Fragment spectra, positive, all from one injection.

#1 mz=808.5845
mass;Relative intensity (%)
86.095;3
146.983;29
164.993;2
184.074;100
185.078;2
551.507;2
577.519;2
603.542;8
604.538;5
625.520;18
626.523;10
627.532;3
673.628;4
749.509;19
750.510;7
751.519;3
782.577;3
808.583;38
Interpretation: Best ion formula, uncertain: C44H84NNaO8P+. This scan alone may not settle the call. Confidence 0.73. RT = 9.3 min.
Assigned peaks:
  146.983: C4H4O4P+
  749.509: C41H75NaO8P+
  808.583: C44H84NNaO8P+ (precursor)

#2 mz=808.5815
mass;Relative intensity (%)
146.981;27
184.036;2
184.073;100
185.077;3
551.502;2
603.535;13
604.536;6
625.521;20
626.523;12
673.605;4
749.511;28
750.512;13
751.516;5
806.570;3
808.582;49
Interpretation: Composition C44H84NNaO8P+; not identified further. This scan alone may not settle the call. Confidence 0.91. RT = 9.4 min.
Assigned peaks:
  146.981: C2H5NaO4P+
  749.511: C41H75NaO8P+
  750.512: C41H76NaO8P+•
  808.582: C44H84NNaO8P+ (precursor)

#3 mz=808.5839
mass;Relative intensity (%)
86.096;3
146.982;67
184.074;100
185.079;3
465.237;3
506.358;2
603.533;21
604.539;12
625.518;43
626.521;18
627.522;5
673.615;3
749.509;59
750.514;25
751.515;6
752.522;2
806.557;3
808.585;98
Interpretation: Best ion formula, uncertain: C44H84NNaO8P+. Class: Glycerophospholipids. This scan alone may not settle the call. Confidence 0.89. RT = 9.5 min.
Assigned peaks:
  146.982: C2H5NaO4P+
  749.509: C41H75NaO8P+
  808.585: C44H84NNaO8P+ (precursor)

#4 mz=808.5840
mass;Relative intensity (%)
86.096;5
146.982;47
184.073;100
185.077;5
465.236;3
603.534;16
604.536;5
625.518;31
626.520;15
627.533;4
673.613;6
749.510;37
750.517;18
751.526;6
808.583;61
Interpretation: Best ion formula, uncertain: C44H84NNaO8P+. Class: Glycerophospholipids. This scan alone may not settle the call. Confidence 0.84. RT = 10.1 min.
Assigned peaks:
  86.096: C5H12N+
  146.982: C2H5NaO4P+
  749.510: C41H75NaO8P+
  750.517: C41H76NaO8P+•
  751.526: C41H77NaO8P+
  808.583: C44H84NNaO8P+ (precursor)

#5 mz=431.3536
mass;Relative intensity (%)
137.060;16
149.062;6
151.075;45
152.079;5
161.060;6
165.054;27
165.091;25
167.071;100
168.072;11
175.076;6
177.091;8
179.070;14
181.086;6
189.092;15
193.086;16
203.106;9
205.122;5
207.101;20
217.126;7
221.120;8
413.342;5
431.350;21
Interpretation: Best ion formula, uncertain: C28H47O3+. This scan alone may not settle the call. Confidence 0.70. RT = 10.5 min.
Assigned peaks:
  137.060: C8H9O2+
  151.075: C9H11O2+
  161.060: C10H9O2+
  165.054: C9H9O3+
  165.091: C10H13O2+
  167.071: C9H11O3+
  175.076: C11H11O2+
  177.091: C11H13O2+
  179.070: C10H11O3+
  181.086: C10H13O3+
  189.092: C12H13O2+
  193.086: C11H13O3+
  203.106: C13H15O2+
  205.122: C13H17O2+
  207.101: C12H15O3+
  413.342: C28H45O2+
  431.350: C28H47O3+ (precursor)

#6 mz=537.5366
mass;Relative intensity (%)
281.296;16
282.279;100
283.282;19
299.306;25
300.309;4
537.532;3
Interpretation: [M+H]+ of C34H68N2O2; a weak lead is N-[2-(hexadecanoylamino)ethyl]hexadecanamide, CCCCCCCCCCCCCCCC(=O)NCCNC(=O)CCCCCCCCCCCCCCC or something close to it. Class: Fatty Acyls. Confidence 0.68. RT = 10.8 min.
Candidates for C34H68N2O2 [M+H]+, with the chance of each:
  N-[2-(hexadecanoylamino)ethyl]hexadecanamide, CCCCCCCCCCCCCCCC(=O)NCCNC(=O)CCCCCCCCCCCCCCC 0.68
  not listed 0.32
Assigned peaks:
  281.296: C18H37N2+
  282.279: C18H36NO+
  299.306: C18H39N2O+
  537.532: C34H69N2O2+ (precursor)

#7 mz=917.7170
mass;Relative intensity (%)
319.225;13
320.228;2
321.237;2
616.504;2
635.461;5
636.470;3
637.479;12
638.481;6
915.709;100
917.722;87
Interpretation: Best ion formula, uncertain: C57H98NaO7+. This scan alone may not settle the call. RT = 11.8 min

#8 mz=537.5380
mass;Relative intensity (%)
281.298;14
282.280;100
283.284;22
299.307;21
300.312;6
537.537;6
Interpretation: [M+H]+ of C34H68N2O2; a weak lead is N-[2-(hexadecanoylamino)ethyl]hexadecanamide, CCCCCCCCCCCCCCCC(=O)NCCNC(=O)CCCCCCCCCCCCCCC or something close to it. Class: Fatty Acyls. Confidence 0.68. RT = 11.9 min.
Candidates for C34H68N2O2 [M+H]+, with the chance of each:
  N-[2-(hexadecanoylamino)ethyl]hexadecanamide, CCCCCCCCCCCCCCCC(=O)NCCNC(=O)CCCCCCCCCCCCCCC 0.68
  not listed 0.32
Assigned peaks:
  282.280: C18H36NO+
  299.307: C18H39N2O+
  537.537: C34H69N2O2+ (precursor)

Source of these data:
Mass spectrometer: maXis
Study design: Untargeted LC-MS/MS metabolomics of a wide range of fruit, vegetable and other plant foods extracted with ethanol, as part of the Global FoodOmics project. Runs are single food items, with solvent blanks and standard mixes; no treatment comparison is intended.
Run type: blank
Method: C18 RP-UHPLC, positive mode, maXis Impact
Dataset: GFOP - Food - Plate20 fruit/veg
